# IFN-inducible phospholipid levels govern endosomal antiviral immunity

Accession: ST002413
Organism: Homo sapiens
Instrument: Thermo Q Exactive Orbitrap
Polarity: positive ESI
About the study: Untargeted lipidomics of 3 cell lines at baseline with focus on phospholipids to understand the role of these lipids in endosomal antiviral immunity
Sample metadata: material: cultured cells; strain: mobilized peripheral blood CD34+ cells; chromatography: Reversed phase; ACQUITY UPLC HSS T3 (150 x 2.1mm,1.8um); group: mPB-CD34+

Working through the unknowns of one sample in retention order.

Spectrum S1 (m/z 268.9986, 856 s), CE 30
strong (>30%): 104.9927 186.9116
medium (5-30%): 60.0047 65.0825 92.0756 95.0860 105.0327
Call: Likely salt cluster ion: C6H9O6Na4+. This scan alone may not settle the call. The spectrum may be mixed.

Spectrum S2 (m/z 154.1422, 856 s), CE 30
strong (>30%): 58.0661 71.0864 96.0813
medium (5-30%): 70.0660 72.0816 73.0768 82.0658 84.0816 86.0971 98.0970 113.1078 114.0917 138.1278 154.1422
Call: Tentative composition C9H17N2+. The selected precursor is its M+1 isotope peak. The spectrum may be mixed.

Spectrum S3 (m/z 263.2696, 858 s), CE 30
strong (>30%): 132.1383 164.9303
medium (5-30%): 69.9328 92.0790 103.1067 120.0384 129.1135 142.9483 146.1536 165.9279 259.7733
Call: Tentative composition C14H35N2O2+. Another ion of the same compound would help confirm this. Some main peaks are unassigned, so the spectrum may be mixed. The spectrum may be mixed.

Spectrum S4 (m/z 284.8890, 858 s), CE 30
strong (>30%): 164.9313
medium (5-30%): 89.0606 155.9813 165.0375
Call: Reads as inorganic or metal-containing ion. The spectrum may be mixed.

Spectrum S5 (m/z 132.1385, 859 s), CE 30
strong (>30%): 72.0816 [C4H10N+ (C3H8O lost)] 86.0971 [C5H12N+ (C2H6O lost)] 90.0919 [C4H12NO+ (C3H6 lost)] 132.1384 [C7H18NO+ precursor]
medium (5-30%): 58.0661 [C3H8N+ (C4H10O lost)] 88.1127 [C5H14N+ (C2H4O lost)] 100.1126 [C6H14N+ (CH4O lost)] 130.1591
weak (<5%): 73.0849 73.0894 87.1004 91.0952 114.1282 [C7H16N+ (H2O lost)] 115.1361
Call: C7H18NO+; most likely C7H17NO as [M+H]+. No structure assigned. Class: Organonitrogen compounds.
Candidates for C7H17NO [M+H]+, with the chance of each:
N-methyl-N-propylpropan-1-amine oxide, CCC[N+](C)([O-])CCC (in silico) (0.13)
none of these (0.87)

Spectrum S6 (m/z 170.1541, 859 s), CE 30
strong (>30%): 111.0922 123.1171 [C9H15+ (CH5NO lost)] 141.1274 [C9H17O+ (CH3N lost)] 170.1540 [C10H20NO+ precursor]
medium (5-30%): 70.0661 [C4H8N+] 72.0452 [C3H6NO+ (C7H14 lost)] 72.0816 [C4H10N+ (C6H10O lost)] 83.0863 [C6H11+ (C4H9NO lost)] 84.0817 [C5H10N+ (C5H10O lost)] 86.0973 [C5H12N+ (C5H8O lost)] 89.0716 110.0969 [C7H12N+ (C3H8O lost)] 112.1124 [C7H14N+ (C3H6O lost)] 128.9537
Call: C10H20NO+; most likely C10H19NO as [M+H]+. No structure assigned.

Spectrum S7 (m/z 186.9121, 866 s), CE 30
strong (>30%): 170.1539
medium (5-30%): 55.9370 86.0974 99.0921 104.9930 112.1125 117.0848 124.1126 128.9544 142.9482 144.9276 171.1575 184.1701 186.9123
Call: No annotation. The spectrum may be mixed.

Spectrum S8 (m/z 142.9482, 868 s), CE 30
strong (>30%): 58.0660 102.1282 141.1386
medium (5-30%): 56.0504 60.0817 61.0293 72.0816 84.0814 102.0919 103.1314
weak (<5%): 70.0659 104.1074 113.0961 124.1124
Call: Unassigned.

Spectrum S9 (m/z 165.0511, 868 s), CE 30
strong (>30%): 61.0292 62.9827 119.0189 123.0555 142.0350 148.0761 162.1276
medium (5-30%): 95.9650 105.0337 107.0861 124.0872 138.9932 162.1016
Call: Unknown. The spectrum may be mixed.

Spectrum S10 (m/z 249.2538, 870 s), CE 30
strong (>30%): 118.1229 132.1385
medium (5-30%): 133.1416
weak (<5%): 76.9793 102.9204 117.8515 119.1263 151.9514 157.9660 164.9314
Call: Fragments with one fitting formula: 132.1385 C7H18NO+, 118.1229 C6H16NO+.

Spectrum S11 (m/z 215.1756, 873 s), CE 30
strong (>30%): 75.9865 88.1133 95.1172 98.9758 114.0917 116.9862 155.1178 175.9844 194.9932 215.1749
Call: Composition C11H23N2O2+; not identified further. This scan alone may not settle the call. Some main peaks are unassigned, so the spectrum may be mixed.

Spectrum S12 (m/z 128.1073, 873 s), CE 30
strong (>30%): 58.0660 [C3H8N+ (C4H6O lost)] 88.1127
medium (5-30%): 56.0504 [C3H6N+ (C4H8O lost)] 70.0659 [C4H8N+ (C3H6O lost)] 72.0816 [C4H10N+ (C3H4O lost)] 86.0971 [C5H12N+ (C2H2O lost)] 88.0764 [C4H10NO+ (C3H4 lost)] 99.0810 [C6H11O+ (CH3N lost)] 110.0969 [C7H12N+ (H2O lost)] 128.1071 [C7H14NO+ precursor]
weak (<5%): 59.0694 84.0815 89.1159 125.1078
Call: C7H14NO+; most likely C7H13NO as [M+H]+. No structure assigned. The spectrum may be mixed.

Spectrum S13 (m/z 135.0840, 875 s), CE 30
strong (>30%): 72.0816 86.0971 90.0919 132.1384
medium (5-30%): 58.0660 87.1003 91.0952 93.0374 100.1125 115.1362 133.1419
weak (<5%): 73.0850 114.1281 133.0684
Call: No confident match or formula.

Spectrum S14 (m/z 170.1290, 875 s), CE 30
strong (>30%): 83.0862 [C6H11+ (C2H5N3O lost)] 111.0921 [C6H11N2+ (C2H5NO lost)] 123.1170 141.1274
medium (5-30%): 70.0659 [C4H8N+] 72.0452 [C3H6NO+ (C5H10N2 lost)] 72.0815 [C4H10N+ (C4H6N2O lost)] 84.0816 [C5H10N+ (C3H6N2O lost)] 86.0970 [C5H12N+ (C3H4N2O lost)] 89.0715 [C3H9N2O+ (C5H7N lost)] 110.0968 [C7H12N+ (CH4N2O lost)] 112.1124 [C7H14N+ (CH2N2O lost)] 124.1204 142.1309
Call: Tentative composition C8H16N3O+. The spectrum may be mixed.

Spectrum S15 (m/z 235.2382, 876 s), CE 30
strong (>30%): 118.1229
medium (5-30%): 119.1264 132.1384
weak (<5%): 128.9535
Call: The ion at 118.1229 would be the monomer if this is a proton-bound dimer. Fragments with one fitting formula: 132.1384 C7H18NO+, 118.1229 C6H16NO+.

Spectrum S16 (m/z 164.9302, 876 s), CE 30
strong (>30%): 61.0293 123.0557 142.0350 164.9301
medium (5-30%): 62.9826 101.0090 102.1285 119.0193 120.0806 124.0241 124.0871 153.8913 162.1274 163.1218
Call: No annotation.

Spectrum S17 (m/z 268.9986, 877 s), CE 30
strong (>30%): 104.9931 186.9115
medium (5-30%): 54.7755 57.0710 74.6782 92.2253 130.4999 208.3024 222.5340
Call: Likely salt cluster ion: C6H9O6Na4+. This scan alone may not settle the call. The spectrum may be mixed.

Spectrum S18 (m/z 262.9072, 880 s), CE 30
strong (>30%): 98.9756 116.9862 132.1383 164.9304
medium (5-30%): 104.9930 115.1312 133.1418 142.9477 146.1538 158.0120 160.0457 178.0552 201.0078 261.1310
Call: Reads as inorganic or metal-containing ion. This scan alone may not settle the call. The spectrum may be mixed.

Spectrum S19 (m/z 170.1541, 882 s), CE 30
strong (>30%): 111.0921 123.1171 [C9H15+ (CH5NO lost)] 141.1274 [C9H17O+ (CH3N lost)] 170.1538 [C10H20NO+ precursor]
medium (5-30%): 70.0660 [C4H8N+] 72.0452 [C3H6NO+ (C7H14 lost)] 72.0814 [C4H10N+ (C6H10O lost)] 83.0862 [C6H11+ (C4H9NO lost)] 84.0814 [C5H10N+ (C5H10O lost)] 86.0970 [C5H12N+ (C5H8O lost)] 89.0716 110.0969 [C7H12N+ (C3H8O lost)] 112.1125 [C7H14N+ (C3H6O lost)] 142.1306
Call: C10H20NO+; most likely C10H19NO as [M+H]+. No structure assigned.

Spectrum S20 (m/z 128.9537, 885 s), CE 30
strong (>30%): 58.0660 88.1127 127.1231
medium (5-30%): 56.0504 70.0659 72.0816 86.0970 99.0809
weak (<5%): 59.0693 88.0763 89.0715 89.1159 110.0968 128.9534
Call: No annotation.

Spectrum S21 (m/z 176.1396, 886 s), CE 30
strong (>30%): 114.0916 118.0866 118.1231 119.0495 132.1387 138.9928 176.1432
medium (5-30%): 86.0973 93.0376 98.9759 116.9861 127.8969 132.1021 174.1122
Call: Fragments with one fitting formula: 132.1387 C7H18NO+, 132.1021 C6H14NO2+, 118.1231 C6H16NO+, 118.0866 C5H12NO2+, 114.0916 C6H12NO+.

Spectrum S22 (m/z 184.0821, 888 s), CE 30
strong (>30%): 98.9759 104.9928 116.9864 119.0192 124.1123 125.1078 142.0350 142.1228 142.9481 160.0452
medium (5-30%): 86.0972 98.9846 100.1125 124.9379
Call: Losses from the precursor: C3H6 to 142.0350. The spectrum may be mixed.

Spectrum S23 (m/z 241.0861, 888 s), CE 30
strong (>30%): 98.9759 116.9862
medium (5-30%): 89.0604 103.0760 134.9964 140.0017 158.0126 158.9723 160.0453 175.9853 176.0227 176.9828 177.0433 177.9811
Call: Fragments with one fitting formula: 103.0760 C5H11O2+, 89.0604 C4H9O2+. The spectrum may be mixed.

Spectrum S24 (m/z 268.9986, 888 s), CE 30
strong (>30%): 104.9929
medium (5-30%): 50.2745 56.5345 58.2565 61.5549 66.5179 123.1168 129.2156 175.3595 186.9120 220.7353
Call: Likely salt cluster ion: C6H9O6Na4+. This scan alone may not settle the call. The spectrum may be mixed.

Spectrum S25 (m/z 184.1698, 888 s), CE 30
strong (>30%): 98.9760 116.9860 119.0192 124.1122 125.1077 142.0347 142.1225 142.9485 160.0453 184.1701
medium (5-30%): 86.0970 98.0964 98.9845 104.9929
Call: Tentative composition C11H22NO+. Some main peaks are unassigned, so the spectrum may be mixed. The spectrum may be mixed.

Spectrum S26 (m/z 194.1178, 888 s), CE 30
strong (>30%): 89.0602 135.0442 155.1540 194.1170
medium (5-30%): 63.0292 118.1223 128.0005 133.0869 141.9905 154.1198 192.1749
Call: Losses from the precursor: C3H9N to 135.0442. Fragments with one fitting formula: 133.0869 C6H13O3+, 89.0602 C4H9O2+.

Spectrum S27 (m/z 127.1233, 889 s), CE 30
strong (>30%): 58.0661 [C3H8N+ (C4H7N lost)] 88.1127 [C5H14N+ (C2HN lost)] 127.1231 [C7H15N2+ precursor]
medium (5-30%): 56.0504 [C3H6N+ (C4H9N lost)] 70.0660 [C4H8N+ (C3H7N lost)] 99.0810 125.1076
weak (<5%): 59.0693 72.0815 [C4H10N+ (C3H5N lost)] 84.0815 86.0971 110.0968 [C7H12N+ (NH3 lost)] 124.1123 125.0713
Call: C7H15N2+; most likely C7H14N2 as [M+H]+. No structure assigned.

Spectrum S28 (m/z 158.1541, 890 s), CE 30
strong (>30%): 58.0661 [C3H8N+] 70.0660 [C4H8N+ (C5H12O lost)] 96.0813 [C6H10N+ (C3H10O lost)] 118.1229 [C6H16NO+ (C3H4 lost)] 155.1543 156.1384
medium (5-30%): 71.0863 [C5H11+ (C4H9NO lost)] 72.0815 [C4H10N+ (C5H10O lost)] 86.0971 [C5H12N+ (C4H8O lost)] 98.0970 [C6H12N+ (C3H8O lost)] 98.9847 138.1279 156.1578 158.1539 [C9H20NO+ precursor]
Call: C9H20NO+; most likely C9H19NO as [M+H]+. No structure assigned. The spectrum may be mixed.

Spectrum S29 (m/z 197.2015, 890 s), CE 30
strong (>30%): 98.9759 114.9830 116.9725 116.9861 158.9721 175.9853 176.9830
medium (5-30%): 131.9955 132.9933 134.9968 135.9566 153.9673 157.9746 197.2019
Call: Not annotated.
